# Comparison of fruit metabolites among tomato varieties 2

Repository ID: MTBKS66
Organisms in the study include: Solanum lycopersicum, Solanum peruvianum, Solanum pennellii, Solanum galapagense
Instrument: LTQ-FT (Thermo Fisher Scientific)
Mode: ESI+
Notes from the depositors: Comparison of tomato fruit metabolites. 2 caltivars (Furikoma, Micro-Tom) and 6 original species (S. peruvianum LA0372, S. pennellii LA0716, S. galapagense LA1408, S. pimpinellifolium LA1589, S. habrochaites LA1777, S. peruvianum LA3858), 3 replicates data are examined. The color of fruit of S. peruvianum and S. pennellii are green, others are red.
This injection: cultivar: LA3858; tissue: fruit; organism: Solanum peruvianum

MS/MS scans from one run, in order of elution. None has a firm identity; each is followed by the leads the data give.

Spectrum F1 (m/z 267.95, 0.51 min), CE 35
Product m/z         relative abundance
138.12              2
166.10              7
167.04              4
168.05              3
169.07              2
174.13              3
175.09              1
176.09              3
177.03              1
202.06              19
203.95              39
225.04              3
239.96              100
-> Reads as inorganic or metal-containing ion. A better scan would help confirm this.

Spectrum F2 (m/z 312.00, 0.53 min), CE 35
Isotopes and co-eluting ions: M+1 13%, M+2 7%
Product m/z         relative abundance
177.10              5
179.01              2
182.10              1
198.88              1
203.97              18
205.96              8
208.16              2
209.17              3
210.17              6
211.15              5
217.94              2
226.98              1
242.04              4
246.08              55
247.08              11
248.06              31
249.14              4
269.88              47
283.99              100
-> Reads as inorganic or metal-containing ion. A better scan would help confirm this.

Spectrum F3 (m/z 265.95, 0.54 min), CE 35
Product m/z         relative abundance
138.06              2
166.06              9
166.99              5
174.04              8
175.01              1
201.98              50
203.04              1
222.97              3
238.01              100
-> Reads as inorganic or metal-containing ion. A better scan would help confirm this.

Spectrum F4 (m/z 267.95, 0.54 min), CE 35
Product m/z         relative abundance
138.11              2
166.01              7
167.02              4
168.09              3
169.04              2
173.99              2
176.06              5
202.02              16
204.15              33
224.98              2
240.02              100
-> Reads as inorganic or metal-containing ion. A better scan would help confirm this.

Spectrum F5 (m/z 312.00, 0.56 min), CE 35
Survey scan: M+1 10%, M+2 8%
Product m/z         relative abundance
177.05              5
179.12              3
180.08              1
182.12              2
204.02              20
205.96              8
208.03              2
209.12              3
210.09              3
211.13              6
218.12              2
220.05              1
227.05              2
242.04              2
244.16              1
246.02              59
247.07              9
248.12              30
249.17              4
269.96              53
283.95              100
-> Reads as inorganic or metal-containing ion. A better scan would help confirm this.

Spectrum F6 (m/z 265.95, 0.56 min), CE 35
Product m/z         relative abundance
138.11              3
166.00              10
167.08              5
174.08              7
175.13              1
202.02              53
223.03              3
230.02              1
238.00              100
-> Reads as inorganic or metal-containing ion. A better scan would help confirm this.

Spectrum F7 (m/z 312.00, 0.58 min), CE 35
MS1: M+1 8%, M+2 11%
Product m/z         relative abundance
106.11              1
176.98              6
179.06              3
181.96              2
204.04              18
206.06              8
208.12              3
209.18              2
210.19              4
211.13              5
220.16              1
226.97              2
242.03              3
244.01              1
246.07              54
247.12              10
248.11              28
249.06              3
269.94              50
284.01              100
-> Reads as inorganic or metal-containing ion. A better scan would help confirm this.

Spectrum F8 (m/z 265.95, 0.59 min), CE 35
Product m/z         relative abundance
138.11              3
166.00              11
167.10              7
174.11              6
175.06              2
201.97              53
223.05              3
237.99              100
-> Reads as inorganic or metal-containing ion. A better scan would help confirm this.
